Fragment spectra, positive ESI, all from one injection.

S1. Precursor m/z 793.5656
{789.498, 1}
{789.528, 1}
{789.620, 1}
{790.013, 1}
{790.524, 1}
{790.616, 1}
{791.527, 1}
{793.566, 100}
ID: Best ion formula, uncertain: C40H82NaO13+. This ion alone may not settle the call. Retention time: 7.6 min.

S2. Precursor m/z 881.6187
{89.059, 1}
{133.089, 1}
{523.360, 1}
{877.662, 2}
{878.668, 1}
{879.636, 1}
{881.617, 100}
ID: Best ion formula, uncertain: C44H90NaO15+. This ion alone may not settle the call. Retention time: 7.6 min.

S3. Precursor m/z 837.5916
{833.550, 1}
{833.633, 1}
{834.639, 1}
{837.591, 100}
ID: Best ion formula, uncertain: C42H86NaO14+. This ion alone may not settle the call. Retention time: 7.6 min.
